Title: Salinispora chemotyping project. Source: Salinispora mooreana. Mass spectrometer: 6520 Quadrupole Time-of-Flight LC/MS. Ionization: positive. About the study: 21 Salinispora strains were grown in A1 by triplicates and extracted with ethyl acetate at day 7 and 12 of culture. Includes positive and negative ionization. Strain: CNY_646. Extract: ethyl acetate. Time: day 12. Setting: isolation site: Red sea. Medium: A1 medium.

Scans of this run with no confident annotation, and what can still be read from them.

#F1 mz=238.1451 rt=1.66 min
134.0932 12
148.0800 7
149.0838 15 C9H11NO+•
165.1182 10
177.0742 4
177.1471 12
177.1633 5
189.1086 8
191.1234 6
192.1390 94 C12H18NO+ loss of CH2O2
211.8300 4
220.1035 5
220.1312 100 C13H18NO2+ loss of H2O
238.1435 49 C13H20NO3+ (precursor)
Interpretation: C13H20NO3+; most likely C13H19NO3 as [M+H]+. No structure assigned.

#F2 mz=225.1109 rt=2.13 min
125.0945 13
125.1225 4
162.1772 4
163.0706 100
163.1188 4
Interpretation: Tentative composition C8H13N6O2+. A better scan would help confirm this. Much of the strong signal is not assigned to this ion.

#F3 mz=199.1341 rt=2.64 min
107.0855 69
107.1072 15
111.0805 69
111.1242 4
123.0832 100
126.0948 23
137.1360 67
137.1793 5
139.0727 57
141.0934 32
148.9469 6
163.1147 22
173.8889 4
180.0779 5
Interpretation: Tentative composition C11H19O3+. Much of the strong signal is not assigned to this ion.

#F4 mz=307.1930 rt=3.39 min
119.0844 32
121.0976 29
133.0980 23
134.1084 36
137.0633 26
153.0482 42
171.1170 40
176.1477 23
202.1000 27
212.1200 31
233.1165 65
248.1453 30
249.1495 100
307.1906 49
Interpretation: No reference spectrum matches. No formula scored well. Low-mass fragments fit 171.1170 C13H15+.

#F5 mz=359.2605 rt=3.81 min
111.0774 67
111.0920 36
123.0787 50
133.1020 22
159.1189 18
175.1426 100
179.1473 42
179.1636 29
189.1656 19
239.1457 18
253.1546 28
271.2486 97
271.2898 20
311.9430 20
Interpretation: Tentative composition C23H35O3+. This ion alone may not settle the call. Much of the strong signal is not assigned to this ion.

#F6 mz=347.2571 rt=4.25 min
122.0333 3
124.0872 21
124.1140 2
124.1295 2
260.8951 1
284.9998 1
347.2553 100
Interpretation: Tentative composition C20H36NaO3+. This ion alone may not settle the call.

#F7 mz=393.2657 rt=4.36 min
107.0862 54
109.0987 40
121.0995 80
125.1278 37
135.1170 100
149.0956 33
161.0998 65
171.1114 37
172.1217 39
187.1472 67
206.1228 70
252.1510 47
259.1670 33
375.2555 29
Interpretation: Composition C23H37O5+; not identified further. Much of the strong signal is not assigned to this ion.

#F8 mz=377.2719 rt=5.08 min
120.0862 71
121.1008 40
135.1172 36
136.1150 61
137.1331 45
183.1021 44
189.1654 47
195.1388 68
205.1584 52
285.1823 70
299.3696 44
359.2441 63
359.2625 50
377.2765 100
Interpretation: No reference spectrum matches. No formula scored well. Low-mass fragments fit 137.1331 C10H17+, 135.1172 C10H15+, 121.1008 C9H13+.

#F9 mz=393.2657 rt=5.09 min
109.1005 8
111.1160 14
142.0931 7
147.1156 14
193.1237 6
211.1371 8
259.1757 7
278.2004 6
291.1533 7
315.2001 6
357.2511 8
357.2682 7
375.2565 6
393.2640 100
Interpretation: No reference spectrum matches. No formula scored well. Low-mass fragments fit 111.1160 C8H15+, 109.1005 C8H13+.
